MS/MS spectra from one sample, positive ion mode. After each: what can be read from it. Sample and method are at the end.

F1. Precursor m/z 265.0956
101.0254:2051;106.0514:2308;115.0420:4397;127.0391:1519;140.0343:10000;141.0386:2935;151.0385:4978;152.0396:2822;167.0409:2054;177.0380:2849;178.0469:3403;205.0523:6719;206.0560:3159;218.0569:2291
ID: The ion is C16H13N2O2+. A better scan would help confirm this. Some main peaks are unassigned, so the spectrum may be mixed. Elutes at 1.3 min.

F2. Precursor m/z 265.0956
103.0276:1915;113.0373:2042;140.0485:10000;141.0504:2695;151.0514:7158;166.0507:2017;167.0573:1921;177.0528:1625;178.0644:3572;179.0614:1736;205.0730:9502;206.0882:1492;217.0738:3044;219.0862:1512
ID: The ion is C16H13N2O2+. A better scan would help confirm this. Elutes at 1.3 min.

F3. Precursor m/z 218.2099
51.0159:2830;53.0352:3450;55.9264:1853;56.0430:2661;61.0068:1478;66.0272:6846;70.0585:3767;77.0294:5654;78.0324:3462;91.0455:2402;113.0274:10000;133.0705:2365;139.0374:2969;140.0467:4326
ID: Best ion formula, uncertain: C12H28NO2+. A better scan would help confirm this. Some main peaks are unassigned, so the spectrum may be mixed. Elutes at 1.3 min.

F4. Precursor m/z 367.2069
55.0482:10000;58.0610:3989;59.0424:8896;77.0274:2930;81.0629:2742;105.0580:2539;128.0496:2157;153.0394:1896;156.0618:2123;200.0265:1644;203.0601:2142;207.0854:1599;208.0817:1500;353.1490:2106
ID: Fragments with one fitting formula: 128.0496 C9H6N+. Elutes at 1.5 min.

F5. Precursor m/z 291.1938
51.0203:3154;53.0360:3035;55.0183:3621 = C3H3O+;55.0545:2720 = C4H7+;65.0394:4387 = C5H5+;67.0546:2090 = C5H7+;77.0379:10000 = C6H5+;79.0546:5811 = C6H7+;91.0535:7441 = C7H7+;103.0523:1703 = C8H7+;105.0655:1636;147.0801:1680 = C10H11O+;165.0563:2260;180.0718:2373
ID: Best ion formula, uncertain: C18H27O3+. Estimated probability 0.83. Elutes at 1.5 min.
Ranked candidates for C18H26O3 [M+H]+: octadeca-9,17-dien-12,14-diyne-1,11,16-triol, C=CC(O)C#CC#CC(O)C=CCCCCCCCCO, p=8%; CCCCCCCC1OC1CC#CC#CC(=O)CCOC, p=4%; not listed, p=88%

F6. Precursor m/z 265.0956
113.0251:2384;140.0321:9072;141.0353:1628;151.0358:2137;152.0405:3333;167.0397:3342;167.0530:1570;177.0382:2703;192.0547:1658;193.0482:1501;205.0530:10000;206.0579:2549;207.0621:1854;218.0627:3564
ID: The ion is C16H13N2O2+. A better scan would help confirm this. Some main peaks are unassigned, so the spectrum may be mixed. Elutes at 1.3 min.

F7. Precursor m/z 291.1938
51.0218:3726 = C4H3+;53.0371:2460 = C4H5+;55.0536:6211 = C4H7+;57.0324:2524 = C3H5O+;65.0371:2048 = C5H5+;67.0540:1960 = C5H7+;77.0380:10000 = C6H5+;91.0533:5254 = C7H7+;94.0642:4126;105.0686:2356 = C8H9+;106.0668:2705;122.0591:3010;128.0553:2355;133.0655:1946 = C9H9O+
ID: Best ion formula, uncertain: C18H27O3+. Estimated probability 0.82. Elutes at 1.4 min.

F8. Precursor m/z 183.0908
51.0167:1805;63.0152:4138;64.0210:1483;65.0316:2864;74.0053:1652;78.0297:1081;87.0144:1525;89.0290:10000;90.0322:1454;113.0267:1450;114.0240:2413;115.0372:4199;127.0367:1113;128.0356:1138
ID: Best ion formula, uncertain: C12H11N2+. A better scan would help confirm this. Some main peaks are unassigned, so the spectrum may be mixed. Elutes at 1.1 min.

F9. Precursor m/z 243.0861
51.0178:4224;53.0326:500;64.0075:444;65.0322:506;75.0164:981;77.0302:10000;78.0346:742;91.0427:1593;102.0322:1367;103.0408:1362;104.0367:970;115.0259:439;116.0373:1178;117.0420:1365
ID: Best ion formula, uncertain: C12H11N4O2+. A better scan would help confirm this. Some main peaks are unassigned, so the spectrum may be mixed. Elutes at 1.3 min.

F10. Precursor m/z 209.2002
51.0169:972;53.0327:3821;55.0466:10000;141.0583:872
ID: The ion is C13H25N2+. A better scan would help confirm this. Some main peaks are unassigned, so the spectrum may be mixed. Elutes at 1.5 min.

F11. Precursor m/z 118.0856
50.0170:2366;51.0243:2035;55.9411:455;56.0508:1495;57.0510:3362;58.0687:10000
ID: The ion is C5H12NO2+. A better scan would help confirm this. Some main peaks are unassigned, so the spectrum may be mixed. Elutes at 1.2 min.

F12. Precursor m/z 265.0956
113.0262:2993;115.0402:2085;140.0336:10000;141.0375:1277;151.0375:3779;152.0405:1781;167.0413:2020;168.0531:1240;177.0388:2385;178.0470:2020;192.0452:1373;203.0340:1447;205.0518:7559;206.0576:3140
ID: The ion is C16H13N2O2+. A better scan would help confirm this. Some main peaks are unassigned, so the spectrum may be mixed. Elutes at 1.2 min.

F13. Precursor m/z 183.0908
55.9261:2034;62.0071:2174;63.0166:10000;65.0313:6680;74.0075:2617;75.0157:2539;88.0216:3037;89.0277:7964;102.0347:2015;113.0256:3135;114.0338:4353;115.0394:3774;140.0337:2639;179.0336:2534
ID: Best ion formula, uncertain: C12H11N2+. A better scan would help confirm this. Some main peaks are unassigned, so the spectrum may be mixed. Elutes at 1.1 min.

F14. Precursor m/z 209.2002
55.0544:10000 = C4H7+;69.0318:1096;76.0158:547;79.0543:419 = C6H7+;104.0503:406;127.0473:1411;128.0470:329;139.0573:629;141.0583:742;152.0613:1302;154.0579:975;166.0636:450
ID: Best ion formula, uncertain: C13H25N2+. Estimated probability 0.59. Elutes at 1.5 min.
Ranked candidates for C13H24N2 [M+H]+: 1-N,2-N-di(propan-2-yl)cycloheptane-1,2-diimine, CC(C)N=C1CCCCCC1=NC(C)C, p=13%; C=CCCC1CCCCCC1=NN(C)C, p=4%; 4,4-diethyl-2,6-diazatricyclo[5.2.2.02,6]undecane, CCC1(CC)CN2C3CCC(CC3)N2C1, p=3%; not listed, p=80%

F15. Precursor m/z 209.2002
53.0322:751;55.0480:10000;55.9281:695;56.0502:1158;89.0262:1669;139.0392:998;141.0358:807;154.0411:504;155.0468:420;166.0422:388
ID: Best ion formula, uncertain: C13H25N2+. A better scan would help confirm this. Some main peaks are unassigned, so the spectrum may be mixed. Elutes at 1.5 min.

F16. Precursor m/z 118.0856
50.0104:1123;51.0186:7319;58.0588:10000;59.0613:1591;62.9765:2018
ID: The ion is C5H12NO2+. Some main peaks are unassigned, so the spectrum may be mixed. Elutes at 1.1 min.

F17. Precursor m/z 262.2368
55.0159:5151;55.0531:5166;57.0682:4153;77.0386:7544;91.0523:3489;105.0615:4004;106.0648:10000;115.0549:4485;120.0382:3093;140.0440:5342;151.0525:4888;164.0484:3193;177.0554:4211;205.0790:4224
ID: Best ion formula, uncertain: C14H32NO3+. A better scan would help confirm this. Some main peaks are unassigned, so the spectrum may be mixed. Elutes at 1.4 min.

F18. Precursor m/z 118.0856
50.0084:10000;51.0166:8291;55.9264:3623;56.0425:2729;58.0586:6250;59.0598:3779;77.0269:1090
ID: The ion is C5H12NO2+. A better scan would help confirm this. Some main peaks are unassigned, so the spectrum may be mixed. Elutes at 1.1 min.

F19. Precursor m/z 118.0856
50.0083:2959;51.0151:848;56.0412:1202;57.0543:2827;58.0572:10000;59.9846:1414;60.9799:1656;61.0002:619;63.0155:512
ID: Best ion formula, uncertain: C5H12NO2+. Some main peaks are unassigned, so the spectrum may be mixed. Elutes at 1.1 min.

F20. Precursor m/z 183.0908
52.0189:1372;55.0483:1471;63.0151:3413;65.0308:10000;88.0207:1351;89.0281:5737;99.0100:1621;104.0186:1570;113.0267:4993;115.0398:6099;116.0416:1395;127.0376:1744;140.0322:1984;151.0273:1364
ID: Best ion formula, uncertain: C12H11N2+. A better scan would help confirm this. Some main peaks are unassigned, so the spectrum may be mixed. Elutes at 1.1 min.

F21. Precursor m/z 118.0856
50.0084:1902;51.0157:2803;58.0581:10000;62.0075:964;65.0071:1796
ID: The ion is C5H12NO2+. Some main peaks are unassigned, so the spectrum may be mixed. Elutes at 1.2 min.

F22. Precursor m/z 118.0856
50.0139:3062;51.0223:3479 = C4H3+;52.0231:795;58.0642:10000 = C3H8N+;62.0134:1938;73.0078:2656
ID: The ion is C5H12NO2+. A better scan would help confirm this. Estimated probability 0.96. Elutes at 1.5 min.

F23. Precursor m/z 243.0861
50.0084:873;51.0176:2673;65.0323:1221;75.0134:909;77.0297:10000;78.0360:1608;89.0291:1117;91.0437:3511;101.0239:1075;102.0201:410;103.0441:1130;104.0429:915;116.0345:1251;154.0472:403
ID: The ion is C12H11N4O2+. A better scan would help confirm this. Some main peaks are unassigned, so the spectrum may be mixed. Elutes at 1.3 min.

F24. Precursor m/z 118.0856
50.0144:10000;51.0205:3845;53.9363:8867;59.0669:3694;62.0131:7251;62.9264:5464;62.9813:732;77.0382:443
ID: The ion is C5H12NO2+. A better scan would help confirm this. Some main peaks are unassigned, so the spectrum may be mixed. Elutes at 1.6 min.

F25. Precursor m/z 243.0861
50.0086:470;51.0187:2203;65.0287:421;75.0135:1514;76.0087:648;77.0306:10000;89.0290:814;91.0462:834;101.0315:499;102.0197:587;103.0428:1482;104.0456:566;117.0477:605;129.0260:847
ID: Best ion formula, uncertain: C12H11N4O2+. A better scan would help confirm this. Some main peaks are unassigned, so the spectrum may be mixed. Elutes at 1.3 min.

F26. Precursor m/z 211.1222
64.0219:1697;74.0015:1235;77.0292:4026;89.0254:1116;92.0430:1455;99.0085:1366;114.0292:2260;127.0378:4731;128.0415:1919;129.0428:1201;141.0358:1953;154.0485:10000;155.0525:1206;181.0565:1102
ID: Best ion formula, uncertain: C14H15N2+. A better scan would help confirm this. Some main peaks are unassigned, so the spectrum may be mixed. Elutes at 1.3 min.

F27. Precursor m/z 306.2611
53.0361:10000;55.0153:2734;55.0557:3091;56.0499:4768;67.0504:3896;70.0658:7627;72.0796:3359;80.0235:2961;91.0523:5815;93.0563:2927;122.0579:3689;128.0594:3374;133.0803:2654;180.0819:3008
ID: Best ion formula, uncertain: C16H36NO4+. A better scan would help confirm this. Some main peaks are unassigned, so the spectrum may be mixed. Elutes at 1.4 min.

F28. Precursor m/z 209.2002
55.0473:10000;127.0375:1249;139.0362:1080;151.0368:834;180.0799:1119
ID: The ion is C13H25N2+. A better scan would help confirm this. Some main peaks are unassigned, so the spectrum may be mixed. Elutes at 1.5 min.

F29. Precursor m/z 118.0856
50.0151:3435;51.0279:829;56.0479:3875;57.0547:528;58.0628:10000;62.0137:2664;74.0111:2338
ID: The ion is C5H12NO2+. A better scan would help confirm this. Some main peaks are unassigned, so the spectrum may be mixed. Elutes at 1.3 min.

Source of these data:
Source: Antarctic bacteria
MS platform: Agilent QTOF
Preparation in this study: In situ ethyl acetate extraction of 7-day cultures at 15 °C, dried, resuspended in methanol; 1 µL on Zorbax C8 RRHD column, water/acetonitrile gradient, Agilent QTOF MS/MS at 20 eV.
This injection: medium: ISP4; treatment: lipopolysaccharide (LPS)
Data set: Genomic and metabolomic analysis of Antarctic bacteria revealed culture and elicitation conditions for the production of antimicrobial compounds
